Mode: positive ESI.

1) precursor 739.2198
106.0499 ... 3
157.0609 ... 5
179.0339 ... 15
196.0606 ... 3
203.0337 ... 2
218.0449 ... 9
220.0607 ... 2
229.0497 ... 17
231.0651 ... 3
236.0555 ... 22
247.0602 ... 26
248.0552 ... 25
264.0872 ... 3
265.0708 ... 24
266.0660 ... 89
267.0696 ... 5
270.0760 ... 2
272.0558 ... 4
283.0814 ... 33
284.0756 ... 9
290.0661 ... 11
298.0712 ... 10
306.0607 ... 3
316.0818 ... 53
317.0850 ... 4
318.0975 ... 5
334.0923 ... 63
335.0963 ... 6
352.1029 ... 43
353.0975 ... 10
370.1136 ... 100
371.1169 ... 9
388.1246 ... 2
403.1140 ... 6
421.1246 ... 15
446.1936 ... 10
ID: The ion at 370.1136 would be the monomer if this is a proton-bound dimer. Tentative formulas, best first: C32H39N2O18+ 0.15. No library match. RT 153 s.

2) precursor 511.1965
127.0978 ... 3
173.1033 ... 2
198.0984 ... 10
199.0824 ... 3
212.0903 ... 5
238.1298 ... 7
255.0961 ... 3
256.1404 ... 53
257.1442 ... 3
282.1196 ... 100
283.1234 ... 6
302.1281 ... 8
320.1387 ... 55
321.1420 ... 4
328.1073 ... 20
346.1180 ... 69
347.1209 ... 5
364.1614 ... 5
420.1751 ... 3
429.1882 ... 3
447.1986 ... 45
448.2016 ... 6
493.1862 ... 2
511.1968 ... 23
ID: No formula scored well. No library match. RT 137 s.

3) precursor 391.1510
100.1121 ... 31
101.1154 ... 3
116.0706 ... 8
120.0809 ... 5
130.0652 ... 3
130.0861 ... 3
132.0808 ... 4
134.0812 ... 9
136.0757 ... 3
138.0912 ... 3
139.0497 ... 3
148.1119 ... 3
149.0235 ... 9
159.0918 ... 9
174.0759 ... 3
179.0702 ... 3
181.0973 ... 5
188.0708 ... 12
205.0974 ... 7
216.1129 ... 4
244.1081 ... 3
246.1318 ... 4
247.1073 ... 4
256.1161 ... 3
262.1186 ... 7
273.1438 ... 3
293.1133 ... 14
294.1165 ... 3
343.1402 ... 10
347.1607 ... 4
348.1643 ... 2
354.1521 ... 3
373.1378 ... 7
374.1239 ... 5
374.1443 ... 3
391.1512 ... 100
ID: Losses from the precursor: NH3 to 374.1239, CO2 to 347.1607, C8H13NO5 to 188.0708. Tentative formulas, best first: C19H23N2O7+ 0.83. The first would be C19H22N2O7 as [M+H]+. Assuming C19H23N2O7+: assigned ions: 374.1239 C19H20NO7+, 373.1378 C19H21N2O6+, 347.1607 C18H23N2O5+, 293.1133 C14H17N2O5+, 247.1073 C13H15N2O3+, 205.0974 C11H13N2O2+, 188.0708 C11H10NO2+, 181.0973 C9H13N2O2+, 179.0702 C10H11O3+, 174.0759 C7H12NO4+, 159.0918 C10H11N2+, 149.0235 C8H5O3+, 148.1119 C10H14N+, 139.0497 C6H7N2O2+, 138.0912 C8H12NO+, 136.0757 C8H10NO+, 134.0812 C5H12NO3+, 132.0808 C9H10N+, 130.0861 C6H12NO2+, 130.0652 C9H8N+, 120.0809 C8H10N+, 116.0706 C5H10NO2+, 100.1121 C6H14N+. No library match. RT 157 s.

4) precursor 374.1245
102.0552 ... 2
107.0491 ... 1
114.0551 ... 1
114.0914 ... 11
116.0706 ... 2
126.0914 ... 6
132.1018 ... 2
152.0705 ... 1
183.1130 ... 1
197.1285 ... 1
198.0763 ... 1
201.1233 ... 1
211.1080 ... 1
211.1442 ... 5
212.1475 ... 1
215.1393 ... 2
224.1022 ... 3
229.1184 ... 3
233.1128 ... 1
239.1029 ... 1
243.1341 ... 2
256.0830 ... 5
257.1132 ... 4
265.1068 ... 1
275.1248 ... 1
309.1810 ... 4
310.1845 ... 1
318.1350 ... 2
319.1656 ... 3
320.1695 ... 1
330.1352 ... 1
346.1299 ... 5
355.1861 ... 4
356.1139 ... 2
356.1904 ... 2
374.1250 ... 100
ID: Losses from the precursor: H2O to 356.1139, CO to 346.1299, CO2 to 330.1352. Small ions: 126.0914 C7H12NO+, 116.0706 C5H10NO2+, 114.0914 C6H12NO+, 114.0551 C5H8NO2+, 102.0552 C4H8NO2+. No formula scored well. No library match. RT 146 s.

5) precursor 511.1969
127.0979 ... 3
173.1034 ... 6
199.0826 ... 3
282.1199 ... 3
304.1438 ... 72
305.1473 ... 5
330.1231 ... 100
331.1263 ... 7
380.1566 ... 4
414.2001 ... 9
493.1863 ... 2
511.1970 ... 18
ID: No formula scored well. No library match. RT 157 s.

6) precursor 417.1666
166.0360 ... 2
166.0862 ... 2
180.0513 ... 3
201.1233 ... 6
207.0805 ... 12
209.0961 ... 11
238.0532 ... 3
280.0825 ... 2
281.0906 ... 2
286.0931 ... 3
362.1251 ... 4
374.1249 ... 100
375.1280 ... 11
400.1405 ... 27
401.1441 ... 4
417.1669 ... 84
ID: Losses from the precursor: NH3 to 400.1405. Tentative formulas, best first: C21H25N2O7+ 0.72. Assuming C21H25N2O7+: main product ions: 400.1405 C21H22NO7+, 374.1249 C19H20NO7+, 362.1251 C18H20NO7+, 209.0961 C15H13O+, 207.0805 C15H11O+, 201.1233 C9H17N2O3+. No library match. RT 137 s.

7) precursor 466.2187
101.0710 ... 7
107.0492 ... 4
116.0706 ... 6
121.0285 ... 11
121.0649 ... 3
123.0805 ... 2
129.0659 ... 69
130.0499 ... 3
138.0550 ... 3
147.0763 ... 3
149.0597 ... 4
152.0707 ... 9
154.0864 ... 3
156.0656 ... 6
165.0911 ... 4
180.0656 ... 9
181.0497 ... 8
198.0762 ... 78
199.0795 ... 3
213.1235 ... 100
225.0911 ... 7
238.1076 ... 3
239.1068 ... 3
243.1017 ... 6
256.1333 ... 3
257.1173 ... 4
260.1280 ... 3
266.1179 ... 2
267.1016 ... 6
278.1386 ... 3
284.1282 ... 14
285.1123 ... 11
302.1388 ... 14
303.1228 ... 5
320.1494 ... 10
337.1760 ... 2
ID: Likely formula C22H31N3O8 ([M+H]+, ion C22H32N3O8+). RT 157 s.
Fragment ions: 101.0710: C4H9N2O+; 107.0492: C7H7O+; 116.0706: C5H10NO2+; 121.0285: C7H5O2+; 129.0659: C5H9N2O2+; 152.0707: C8H10NO2+; 156.0656: C7H10NO3+; 165.0911: C10H13O2+; 180.0656: C9H10NO3+; 181.0497: C9H9O4+; 198.0762: C9H12NO4+; 213.1235: C10H17N2O3+; 225.0911: C15H13O2+; 243.1017: C15H15O3+; 284.1282: C17H18NO3+; 285.1123: C17H17O4+; 302.1388: C17H20NO4+; 303.1228: C17H19O5+; 320.1494: C17H22NO5+

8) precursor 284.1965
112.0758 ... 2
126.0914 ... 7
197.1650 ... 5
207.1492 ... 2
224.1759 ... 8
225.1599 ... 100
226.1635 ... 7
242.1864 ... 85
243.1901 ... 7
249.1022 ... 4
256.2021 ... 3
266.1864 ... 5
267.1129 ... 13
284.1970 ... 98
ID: Likely formula C14H25N3O3 ([M+H]+, ion C14H26N3O3+). RT 140 s.
Fragment ions: 126.0914: C7H12NO+; 197.1650: C11H21N2O+ (C3H5NO2 lost); 224.1759: C12H22N3O+ (C2H4O2 lost); 225.1599: C12H21N2O2+ (C2H5NO lost); 242.1864: C12H24N3O2+ (C2H2O lost); 266.1864: C14H24N3O2+ (H2O lost); 284.1970: precursor
Ranked candidates for C14H25N3O3 [M+H]+: 13% CC(=O)NCCCCC1NC(=O)C(CC(C)C)NC1=O (in silico); 87% something else

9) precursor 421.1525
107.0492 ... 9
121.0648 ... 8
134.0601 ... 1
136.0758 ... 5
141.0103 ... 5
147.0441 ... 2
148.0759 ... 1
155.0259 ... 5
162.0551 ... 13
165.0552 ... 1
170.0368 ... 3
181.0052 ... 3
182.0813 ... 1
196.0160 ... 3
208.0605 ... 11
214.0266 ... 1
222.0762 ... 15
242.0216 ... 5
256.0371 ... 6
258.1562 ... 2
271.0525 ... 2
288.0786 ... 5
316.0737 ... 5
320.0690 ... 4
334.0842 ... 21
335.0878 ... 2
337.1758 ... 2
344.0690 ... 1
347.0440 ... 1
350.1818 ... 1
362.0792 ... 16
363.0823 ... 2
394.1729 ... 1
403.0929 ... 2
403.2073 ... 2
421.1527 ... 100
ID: Likely formula C21H25ClN2O5 ([M+H]+, ion C21H26ClN2O5+). RT 149 s.
Fragment ions: 107.0492: C7H7O+; 121.0648: C8H9O+; 134.0601: C8H8NO+; 136.0758: C8H10NO+; 141.0103: C7H6ClO+; 147.0441: C9H7O2+; 148.0759: C9H10NO+; 155.0259: C8H8ClO+; 162.0551: C9H8NO2+; 165.0552: C9H9O3+; 170.0368: C8H9ClNO+; 181.0052: C9H6ClO2+; 182.0813: C9H12NO3+; 196.0160: C9H7ClNO2+; 208.0605: C10H10NO4+; 214.0266: C9H9ClNO3+; 222.0762: C11H12NO4+; 242.0216: C10H9ClNO4+; 256.0371: C11H11ClNO4+; 271.0525: C16H12ClO2+; 288.0786: C16H15ClNO2+; 316.0737: C17H15ClNO3+; 320.0690: C16H15ClNO4+; 334.0842: C17H17ClNO4+ (C4H9NO lost); 337.1758: C17H25N2O5+ (C4HCl lost); 344.0690: C18H15ClNO4+ (C3H11NO lost); 362.0792: C18H17ClNO5+ (C3H9N lost); 421.1527: precursor

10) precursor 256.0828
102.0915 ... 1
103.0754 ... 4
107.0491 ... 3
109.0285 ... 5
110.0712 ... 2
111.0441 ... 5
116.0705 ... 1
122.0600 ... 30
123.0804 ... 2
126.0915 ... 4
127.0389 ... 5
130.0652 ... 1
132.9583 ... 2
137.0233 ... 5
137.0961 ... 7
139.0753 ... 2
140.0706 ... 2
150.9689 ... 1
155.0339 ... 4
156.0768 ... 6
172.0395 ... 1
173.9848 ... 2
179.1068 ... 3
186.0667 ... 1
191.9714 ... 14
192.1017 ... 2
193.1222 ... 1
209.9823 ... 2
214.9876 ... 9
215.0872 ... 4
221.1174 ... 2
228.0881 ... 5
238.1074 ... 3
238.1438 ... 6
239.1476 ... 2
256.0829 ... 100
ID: Losses from the precursor: CO to 228.0881. Small ions: 126.0915 C7H12NO+, 110.0712 C5H8N3+, 109.0285 C6H5O2+, 103.0754 C5H11O2+. No formula scored well. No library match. RT 138 s.

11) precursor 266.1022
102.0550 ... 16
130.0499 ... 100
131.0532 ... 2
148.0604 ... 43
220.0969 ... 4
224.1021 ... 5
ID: [M+H]+ of C13H15NO5, probably N-Phenylacetylglutamic acid, O=C(O)CCC(NC(=O)Cc1ccccc1)C(=O)O. Class: Carboxylic acids and derivatives. RT 141 s.
Fragment ions: 102.0550: C4H8NO2+; 130.0499: C5H8NO3+; 148.0604: C5H10NO4+ from *NC(CCC(=O)O)C(=O)O; 220.0969: C12H14NO3+ (CH2O2 lost)
Ranked candidates for C13H15NO5 [M+H]+: 83% N-Phenylacetylglutamic acid, O=C(O)CCC(NC(=O)Cc1ccccc1)C(=O)O; 17% something else

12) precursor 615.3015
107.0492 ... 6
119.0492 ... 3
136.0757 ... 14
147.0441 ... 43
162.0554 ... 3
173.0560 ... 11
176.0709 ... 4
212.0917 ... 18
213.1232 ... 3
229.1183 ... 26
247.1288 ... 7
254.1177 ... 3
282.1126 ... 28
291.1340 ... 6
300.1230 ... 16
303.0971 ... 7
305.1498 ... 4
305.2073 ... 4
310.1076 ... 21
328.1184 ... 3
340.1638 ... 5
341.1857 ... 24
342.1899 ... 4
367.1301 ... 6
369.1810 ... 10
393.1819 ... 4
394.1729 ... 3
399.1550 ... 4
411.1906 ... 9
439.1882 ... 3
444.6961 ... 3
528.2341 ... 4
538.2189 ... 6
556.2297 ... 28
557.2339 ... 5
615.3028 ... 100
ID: Ion formula probably C31H43N4O9+. RT 145 s.
Fragment ions: 107.0492: C7H7O+; 119.0492: C8H7O+; 136.0757: C8H10NO+; 147.0441: C9H7O2+; 162.0554: C9H8NO2+; 173.0560: C6H9N2O4+; 176.0709: C10H10NO2+; 212.0917: C10H14NO4+; 213.1232: C10H17N2O3+; 229.1183: C10H17N2O4+; 247.1288: C10H19N2O5+; 254.1177: C16H16NO2+; 282.1126: C17H16NO3+; 291.1340: C15H19N2O4+; 300.1230: C17H18NO4+; 303.0971: C15H15N2O5+; 305.1498: C16H21N2O4+; 305.2073: C14H29N2O5+; 310.1076: C18H16NO4+; 328.1184: C18H18NO5+; 340.1638: C19H22N3O3+; 341.1857: C20H25N2O3+; 367.1301: C20H19N2O5+; 369.1810: C21H25N2O4+; 393.1819: C23H25N2O4+; 399.1550: C21H23N2O6+; 411.1906: C23H27N2O5+; 528.2341: C27H34N3O8+ (C4H9NO lost); 538.2189: C28H32N3O8+ (C3H11NO lost); 556.2297: C28H34N3O9+ (C3H9N lost); 615.3028: precursor

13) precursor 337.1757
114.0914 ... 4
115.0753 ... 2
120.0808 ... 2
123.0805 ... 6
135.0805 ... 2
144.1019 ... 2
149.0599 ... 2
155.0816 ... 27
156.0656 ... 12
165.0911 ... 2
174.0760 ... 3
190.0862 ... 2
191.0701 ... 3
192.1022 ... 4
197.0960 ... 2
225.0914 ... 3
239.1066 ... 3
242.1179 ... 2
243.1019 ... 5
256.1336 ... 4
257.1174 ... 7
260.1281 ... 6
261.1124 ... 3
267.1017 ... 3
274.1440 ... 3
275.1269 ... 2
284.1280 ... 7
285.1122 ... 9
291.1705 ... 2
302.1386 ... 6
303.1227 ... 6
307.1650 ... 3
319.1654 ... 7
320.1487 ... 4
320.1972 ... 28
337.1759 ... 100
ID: Ion formula probably C17H25N2O5+. RT 159 s.
Fragment ions: 114.0914: C6H12NO+; 115.0753: C6H11O2+; 120.0808: C8H10N+; 123.0805: C8H11O+; 135.0805: C9H11O+; 144.1019: C7H14NO2+; 149.0599: C9H9O2+; 155.0816: C7H11N2O2+; 156.0656: C7H10NO3+; 165.0911: C10H13O2+; 174.0760: C7H12NO4+; 190.0862: C11H12NO2+; 191.0701: C11H11O3+; 192.1022: C11H14NO2+; 197.0960: C14H13O+; 225.0914: C15H13O2+; 239.1066: C16H15O2+ (CH10N2O3 lost); 242.1179: C15H16NO2+ (C2H9NO3 lost); 243.1019: C15H15O3+ (C2H10N2O2 lost); 256.1336: C16H18NO2+ (CH7NO3 lost); 257.1174: C16H17O3+ (CH8N2O2 lost); 260.1281: C15H18NO3+ (C2H7NO2 lost); 261.1124: C15H17O4+ (C2H8N2O lost); 274.1440: C16H20NO3+ (CH5NO2 lost); 275.1269: C16H19O4+ (CH6N2O lost); 284.1280: C17H18NO3+ (2 H2O + NH3 lost); 291.1705: C16H23N2O3+ (CH2O2 lost); 302.1386: C17H20NO4+ (H2O + NH3 lost); 307.1650: C16H23N2O4+ (CH2O lost); 319.1654: C17H23N2O4+ (H2O lost); 320.1487: C17H22NO5+ (NH3 lost); 337.1759: precursor

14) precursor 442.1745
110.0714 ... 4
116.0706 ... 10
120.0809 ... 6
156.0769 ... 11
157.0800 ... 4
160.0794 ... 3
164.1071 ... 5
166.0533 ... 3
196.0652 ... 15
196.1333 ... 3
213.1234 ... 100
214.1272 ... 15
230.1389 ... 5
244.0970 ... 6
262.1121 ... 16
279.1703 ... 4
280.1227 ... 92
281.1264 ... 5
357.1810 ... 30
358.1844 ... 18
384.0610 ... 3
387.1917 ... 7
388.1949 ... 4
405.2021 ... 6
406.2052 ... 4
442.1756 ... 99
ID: Losses from the precursor: C6H10O5 to 280.1227, C6H12O6 to 262.1121. Small ions: 120.0809 C8H10N+, 116.0706 C5H10NO2+. No formula scored well. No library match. RT 139 s.

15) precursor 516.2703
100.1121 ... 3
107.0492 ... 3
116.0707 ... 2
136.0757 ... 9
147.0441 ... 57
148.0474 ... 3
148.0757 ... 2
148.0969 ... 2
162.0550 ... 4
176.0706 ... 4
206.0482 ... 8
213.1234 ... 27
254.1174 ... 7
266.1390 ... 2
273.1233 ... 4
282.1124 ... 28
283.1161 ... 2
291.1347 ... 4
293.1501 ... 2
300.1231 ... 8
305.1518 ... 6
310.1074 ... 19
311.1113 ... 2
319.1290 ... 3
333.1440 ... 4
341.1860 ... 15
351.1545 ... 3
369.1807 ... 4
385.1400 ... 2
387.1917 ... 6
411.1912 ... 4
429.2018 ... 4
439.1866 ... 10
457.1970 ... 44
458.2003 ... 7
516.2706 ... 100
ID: Likely formula C27H37N3O7 ([M+H]+, ion C27H38N3O7+). RT 137 s.
Fragment ions: 100.1121: C6H14N+; 107.0492: C7H7O+; 116.0707: C5H10NO2+; 136.0757: C8H10NO+; 147.0441: C9H7O2+; 162.0550: C9H8NO2+; 176.0706: C10H10NO2+; 213.1234: C10H17N2O3+; 254.1174: C16H16NO2+; 266.1390: C14H20NO4+; 273.1233: C15H17N2O3+; 282.1124: C17H16NO3+; 291.1347: C15H19N2O4+; 300.1231: C17H18NO4+; 310.1074: C18H16NO4+; 319.1290: C16H19N2O5+; 333.1440: C17H21N2O5+; 341.1860: C20H25N2O3+; 351.1545: C17H23N2O6+; 369.1807: C21H25N2O4+; 387.1917: C21H27N2O5+; 411.1912: C23H27N2O5+; 429.2018: C23H29N2O6+ (C4H9NO lost); 439.1866: C24H27N2O6+ (C3H11NO lost); 457.1970: C24H29N2O7+ (C3H9N lost); 516.2706: precursor

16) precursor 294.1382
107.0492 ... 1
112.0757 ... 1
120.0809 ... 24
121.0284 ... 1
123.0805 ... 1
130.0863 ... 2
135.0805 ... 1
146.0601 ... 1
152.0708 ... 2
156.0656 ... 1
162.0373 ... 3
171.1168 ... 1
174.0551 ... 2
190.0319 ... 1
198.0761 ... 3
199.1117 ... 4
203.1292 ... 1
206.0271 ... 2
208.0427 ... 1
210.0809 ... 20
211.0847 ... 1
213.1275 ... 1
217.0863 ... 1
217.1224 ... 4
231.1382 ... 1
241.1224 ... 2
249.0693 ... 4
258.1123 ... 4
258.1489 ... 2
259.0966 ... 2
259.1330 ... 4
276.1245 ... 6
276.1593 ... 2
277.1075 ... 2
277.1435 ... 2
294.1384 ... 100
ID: Likely formula C13H19N5OS ([M+H]+, ion C13H20N5OS+). This scan alone may not settle the call. RT 156 s.
Fragment ions: 107.0492: C7H7O+; 112.0757: C6H10NO+; 120.0809: C8H10N+; 123.0805: C8H11O+; 135.0805: C9H11O+; 146.0601: C9H8NO+; 162.0373: C9H8NS+; 190.0319: C10H8NOS+; 203.1292: C11H15N4+ (C2H5NOS lost); 210.0809: C8H12N5S+ (C5H8O lost); 294.1384: precursor

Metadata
Source: Streptomyces sp.
Instrument: Q Exactive
Method: C18 reversed phase, positive mode DDA, Q Exactive
Time: 14 days
Medium: ISP-2 agar
Extract: methanol
Material: culture extract
Project: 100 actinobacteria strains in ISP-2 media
